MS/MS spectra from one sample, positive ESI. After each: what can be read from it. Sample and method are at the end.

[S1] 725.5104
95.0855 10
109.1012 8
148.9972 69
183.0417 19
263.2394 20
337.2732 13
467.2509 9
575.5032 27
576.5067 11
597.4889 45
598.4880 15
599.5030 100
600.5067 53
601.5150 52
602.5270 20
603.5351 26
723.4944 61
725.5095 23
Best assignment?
C41H74O8P+; most likely C41H73O8P as [M+H]+. No structure assigned. Elutes at 603 s.

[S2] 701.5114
95.0857 7 C7H11+
109.1005 5 C8H13+
148.9977 11
183.0425 10
203.0531 5
239.2399 10
265.2537 6
313.2748 10
365.1105 6
573.4886 21 C37H65O4+
574.4957 7
575.5047 100 C37H67O4+
576.5096 46
577.5206 32
578.5233 12
698.4515 9
698.9495 16
699.4621 8
Best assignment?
[M+H]+ of C39H73O8P; a weak lead is CCCCCC=CCC=CCCCCCCCC(=O)OCC(COP(=O)(O)OCC)OC(=O)CCCCCCCCCCCCCCC or something close to it. Likely class: Glycerophospholipids. Confidence 0.53. Elutes at 602 s.
Candidates for C39H73O8P [M+H]+, with the chance of each: 1-palmitoyl-2-linoleoyl-glycero-3-phosphoethanol, CCCCCC=CCC=CCCCCCCCC(=O)OC(COC(=O)CCCCCCCCCCCCCCC)COP(=O)(O)OCC 0.30 | CCCCCC=CCC=CCCCCCCCC(=O)OCC(COP(=O)(O)OCC)OC(=O)CCCCCCCCCCCCCCC 0.14 | none of these 0.56

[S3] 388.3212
111.0433 3 C6H7O2+
118.0655 6 C8H8N+
119.0465 2
121.0291 4 C7H5O2+
131.0491 2 C9H7O+
133.0655 4 C9H9O+
146.0593 26 C9H8NO+
147.0652 4
148.0756 2 C9H10NO+
164.0391 2
164.0710 36 C9H10NO2+
165.0742 4
388.3218 100 C25H42NO2+ precursor
Annotation?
C25H42NO2+; most likely C25H41NO2 as [M+H]+. No structure assigned. Confidence 0.85. Elutes at 522 s.

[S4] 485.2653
95.0850 6 C7H11+
105.0704 5 C8H9+
133.0643 92 C9H9O+
134.0690 11
147.1148 6
148.9968 96 C2H7NaO4P+
161.1314 5 C12H17+
175.0753 20 C11H11O2+
223.0336 9 C5H13NaO6P+
263.2337 5 C16H32NaO+
337.2754 100
338.2777 28
359.2558 9 C21H36NaO3+
485.2638 65 C23H43NaO7P+ precursor
Which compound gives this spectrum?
Ion formula C23H43NaO7P+; adduct and structure open. Likely class: Glycerophospholipids. Confidence 0.98. Elutes at 446 s.

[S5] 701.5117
95.0857 9 C7H11+
148.9935 8
183.0402 9
203.0539 11
239.2366 11 C16H31O+
263.2383 8
313.2744 10 C19H37O3+
337.2746 9
355.0685 7
365.1095 5
551.4971 5
573.4863 21 C37H65O4+
574.4867 13
575.4265 6
575.5035 100 C37H67O4+
576.5057 52
577.5166 50 C37H69O4+
578.5217 23
What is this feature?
[M+H]+ of C39H73O8P; a weak lead is CCCCCC=CCC=CCCCCCCCC(=O)OCC(COP(=O)(O)OCC)OC(=O)CCCCCCCCCCCCCCC or something close to it. Likely class: Glycerophospholipids. Confidence 0.53. Elutes at 603 s.
Candidates for C39H73O8P [M+H]+, with the chance of each: 1-palmitoyl-2-linoleoyl-glycero-3-phosphoethanol, CCCCCC=CCC=CCCCCCCCC(=O)OC(COC(=O)CCCCCCCCCCCCCCC)COP(=O)(O)OCC 0.30 | CCCCCC=CCC=CCCCCCCCC(=O)OCC(COP(=O)(O)OCC)OC(=O)CCCCCCCCCCCCCCC 0.14 | none of these 0.56

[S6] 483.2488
133.0654 100 C9H9O+
148.9983 12
175.0733 14 C9H12NaO2+
313.2778 20
314.2808 4
335.2586 8 C21H35O3+
483.2462 4 C23H41NaO7P+ precursor
Identity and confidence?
[M+Na]+ of C23H41O7P; a weak lead is CCC=CCC=CCC=CCCCCCCCC(=O)OCC(O)COP(=O)(O)OCC or something close to it. Likely class: Glycerophospholipids. This ion alone may not settle the call. Confidence 0.52. Elutes at 427 s.

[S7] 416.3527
111.0442 1 C6H7O2+
118.0661 3
119.0494 2 C8H7O+
120.0433 3 C7H6NO+
121.0275 4 C7H5O2+
133.0640 3 C9H9O+
135.0679 2
137.0620 2
146.0609 20
147.0669 3
164.0709 34 C9H10NO2+
165.0728 4
398.3387 2
416.3533 100 C27H46NO2+ precursor
Which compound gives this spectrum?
C27H46NO2+; most likely C27H45NO2 as [M+H]+. No structure assigned. Confidence 0.87. Elutes at 558 s.

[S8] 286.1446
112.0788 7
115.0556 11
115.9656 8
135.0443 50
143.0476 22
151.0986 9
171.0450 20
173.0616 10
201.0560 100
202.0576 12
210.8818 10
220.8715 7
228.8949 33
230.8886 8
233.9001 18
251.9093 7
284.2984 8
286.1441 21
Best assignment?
Ion formula C17H20NO3+; adduct and structure open. Elutes at 624 s.

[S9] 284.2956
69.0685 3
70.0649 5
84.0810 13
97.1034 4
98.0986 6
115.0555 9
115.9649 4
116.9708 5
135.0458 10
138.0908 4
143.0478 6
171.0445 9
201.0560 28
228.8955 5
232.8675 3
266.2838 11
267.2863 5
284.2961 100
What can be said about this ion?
Precursor loses H2O to 266.2838. Small ions: 84.0810 C5H10N+, 70.0649 C4H8N+. Possible markers: 84.0810 (lysine or pipecolate immonium), 70.0649 (proline immonium). Elutes at 588 s.

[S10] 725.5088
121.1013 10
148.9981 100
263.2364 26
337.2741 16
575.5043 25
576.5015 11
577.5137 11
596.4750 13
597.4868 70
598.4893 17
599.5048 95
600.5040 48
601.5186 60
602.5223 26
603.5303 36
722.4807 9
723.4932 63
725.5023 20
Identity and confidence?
C39H75NaO8P+; most likely C39H75O8P as [M+Na]+. No structure assigned. Elutes at 606 s.

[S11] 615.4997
95.0849 7 C7H11+
109.0998 10
121.1008 7 C9H13+
123.1179 7
133.1001 7 C10H13+
135.1174 11 C10H15+
149.1322 8 C11H17+
163.1474 7 C12H19+
261.2215 19 C18H29O+
262.2277 7
335.2588 33 C21H35O3+
337.2752 37
338.2777 11
523.4536 7
541.4650 7
597.4886 19 C39H65O4+ (H2O lost)
598.4916 12
615.4987 100 C39H67O5+ precursor
Best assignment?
Ion formula C39H67O5+; adduct and structure open. Likely class: Glycerolipids. Confidence 1.00. Elutes at 595 s.

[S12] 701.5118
123.1157 6 C9H15+
148.9966 9
183.0417 9 C5H12O5P+
203.0505 5
239.2378 11
263.2367 11 C18H31O+
313.2754 13
314.2770 6
337.2762 7
365.1018 7
559.4692 13 C36H63O4+
573.4888 36 C37H65O4+
574.4903 15
575.5044 100 C37H67O4+
576.5069 48
577.5155 27
578.5171 13
699.4460 6
Best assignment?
[M+H]+ of C39H73O8P; a weak lead is 1-palmitoyl-2-linoleoyl-glycero-3-phosphoethanol, CCCCCC=CCC=CCCCCCCCC(=O)OC(COC(=O)CCCCCCCCCCCCCCC)COP(=O)(O)OCC or something close to it. Likely class: Glycerophospholipids. Confidence 0.54. Elutes at 613 s.
Candidates for C39H73O8P [M+H]+, with the chance of each: 1-palmitoyl-2-linoleoyl-glycero-3-phosphoethanol, CCCCCC=CCC=CCCCCCCCC(=O)OC(COC(=O)CCCCCCCCCCCCCCC)COP(=O)(O)OCC 0.54 | CCCCCC=CCC=CCCCCCCCC(=O)OCC(COP(=O)(O)OCC)OC(=O)CCCCCCCCCCCCCCC 0.13 | CCCCCC=CCC=CCCCCCCCC(=O)OC(COC(=O)C(C)CCCCCCCCCCCCC)COP(=O)(O)OCC 0.03 | none of these 0.30

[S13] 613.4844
95.0855 9 C7H11+
109.1005 8 C8H13+
121.1014 9 C9H13+
123.1170 8 C9H15+
133.1008 7 C10H13+
135.1173 10 C10H15+
145.1022 8
147.1164 8 C11H15+
149.1330 8 C11H17+
161.1323 8 C12H17+
259.2075 11
261.2227 18
335.2589 32
336.2613 9
337.2732 12 C21H37O3+
595.4741 13
596.4733 8
613.4838 100 C39H65O5+ precursor
Which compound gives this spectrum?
Ion formula C39H65O5+; adduct and structure open. Likely class: Glycerolipids. Confidence 1.00. Elutes at 609 s.

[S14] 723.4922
148.9983 100
183.0419 8
337.2813 11
467.2566 9
573.4891 11
575.5027 19 C37H67O4+
576.5082 9
577.5141 28 C35H70NaO4+
595.4717 28
596.4712 14
597.4867 32
598.4858 20
599.5013 66 C37H68NaO4+
600.5071 27
601.5179 23 C37H70NaO4+
602.5239 8
721.4796 22
723.4923 48 C39H73NaO8P+ precursor
Annotation?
Ion formula probably C39H73NaO8P+. This ion alone may not settle the call. Confidence 0.82. Elutes at 622 s.

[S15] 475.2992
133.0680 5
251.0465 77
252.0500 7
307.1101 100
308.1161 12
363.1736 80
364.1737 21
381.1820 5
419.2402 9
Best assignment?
C28H44O4P+; most likely C28H43O4P as [M+H]+. No structure assigned. Elutes at 498 s.

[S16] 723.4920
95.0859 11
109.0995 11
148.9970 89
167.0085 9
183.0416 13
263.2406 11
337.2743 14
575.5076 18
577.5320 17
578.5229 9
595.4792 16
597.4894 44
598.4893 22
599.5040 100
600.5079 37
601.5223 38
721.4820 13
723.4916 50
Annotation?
Ion formula probably C39H73NaO8P+. This ion alone may not settle the call. Elutes at 605 s.

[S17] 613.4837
95.0868 7
109.1013 12 C8H13+
121.1014 8 C9H13+
135.1163 10 C10H15+
147.1176 10 C11H15+
149.1329 9 C11H17+
159.1190 9
161.1324 10 C12H17+
163.1473 8 C12H19+
259.2066 16
261.2213 15 C18H29O+
333.2444 9
335.2609 44
336.2619 10
337.2723 12 C21H37O3+
595.4720 16 C39H63O4+ (H2O lost)
596.4766 7
613.4852 100 C39H65O5+ precursor
Which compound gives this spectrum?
Ion formula C39H65O5+; adduct and structure open. Likely class: Glycerolipids. Confidence 1.00. Elutes at 576 s.

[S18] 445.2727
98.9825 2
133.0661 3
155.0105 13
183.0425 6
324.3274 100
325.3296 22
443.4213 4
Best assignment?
Ion formula probably C23H42O6P+. This ion alone may not settle the call. Some main peaks are unassigned, so the spectrum may be mixed. Elutes at 448 s.

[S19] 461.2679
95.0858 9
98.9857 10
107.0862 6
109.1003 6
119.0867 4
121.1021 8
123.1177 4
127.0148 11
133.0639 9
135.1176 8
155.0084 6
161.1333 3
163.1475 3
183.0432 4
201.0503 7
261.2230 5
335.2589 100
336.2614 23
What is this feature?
Ion formula probably C23H42O7P+. A better scan would help confirm this. Elutes at 423 s.

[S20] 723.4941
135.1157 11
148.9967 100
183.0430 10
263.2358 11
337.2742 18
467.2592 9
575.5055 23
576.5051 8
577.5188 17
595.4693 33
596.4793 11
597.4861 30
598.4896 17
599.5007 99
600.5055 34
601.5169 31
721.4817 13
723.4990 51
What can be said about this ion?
No annotation. Elutes at 608 s.

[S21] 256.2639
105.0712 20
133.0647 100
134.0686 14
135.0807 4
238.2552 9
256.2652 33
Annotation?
Ion formula C16H34NO+; adduct and structure open. A better scan would help confirm this. Elutes at 550 s.

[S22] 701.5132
95.0861 10 C7H11+
109.0995 8
121.1030 5
183.0438 6 C12H7O2+
239.2380 11
262.2506 4
263.2378 9
313.2774 16
337.2759 5
551.5034 5 C35H67O4+
573.4883 34 C37H65O4+
574.4911 14
575.5040 100 C37H67O4+
576.5103 50 C37H68O4+•
577.5205 32
578.5193 11
579.5353 5 C37H71O4+
600.5051 4
What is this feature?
[M+H]+ of C39H73O8P; a weak lead is CCCCCC=CCC=CCCCCCCCC(=O)OCC(COP(=O)(O)OCC)OC(=O)CCCCCCCCCCCCCCC or something close to it. Likely class: Glycerophospholipids. Confidence 0.53. Elutes at 608 s.
Candidates for C39H73O8P [M+H]+, with the chance of each: 1-palmitoyl-2-linoleoyl-glycero-3-phosphoethanol, CCCCCC=CCC=CCCCCCCCC(=O)OC(COC(=O)CCCCCCCCCCCCCCC)COP(=O)(O)OCC 0.30 | CCCCCC=CCC=CCCCCCCCC(=O)OCC(COP(=O)(O)OCC)OC(=O)CCCCCCCCCCCCCCC 0.14 | none of these 0.56

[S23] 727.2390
119.0483 4
133.0642 9 C9H9O+
147.0438 100 C9H7O2+
148.0475 14
175.0784 2
181.0493 7 C9H9O4+
189.0943 3
191.0696 24 C11H11O3+
192.0760 3
193.0846 2
207.0631 2
245.0806 2
337.2731 2
371.1135 44
372.1195 7
399.1437 4 C22H23O7+
473.1896 4
635.2606 4
Identity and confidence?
Ion formula probably C40H39O13+. Confidence 0.77. Elutes at 389 s.

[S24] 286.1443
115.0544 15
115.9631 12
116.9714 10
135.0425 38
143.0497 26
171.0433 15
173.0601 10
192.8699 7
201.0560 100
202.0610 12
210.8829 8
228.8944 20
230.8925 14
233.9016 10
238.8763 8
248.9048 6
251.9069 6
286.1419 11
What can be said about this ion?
Ion formula C17H20NO3+; adduct and structure open. Elutes at 626 s.

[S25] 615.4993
109.1005 8 C8H13+
121.1004 7 C9H13+
123.1164 7 C9H15+
133.1016 8 C10H13+
135.1170 9 C10H15+
147.1171 8 C11H15+
149.1324 8 C11H17+
163.1485 7 C12H19+
261.2218 19 C18H29O+
335.2600 30
336.2618 7
337.2755 32
338.2784 7
523.4520 8 C36H59O2+ (C3H8O3 lost)
541.4640 7
597.4880 22 C39H65O4+ (H2O lost)
598.4916 9
615.4994 100 C39H67O5+ precursor
Which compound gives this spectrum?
Ion formula C39H67O5+; adduct and structure open. Likely class: Glycerolipids. Confidence 1.00. Elutes at 629 s.

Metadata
Source given for the study: food metagenome
Acquired on: maXis
Sample metadata: material: galangal; method: dilution 1x
Project: GFOP - subsets - Qemistree
Repository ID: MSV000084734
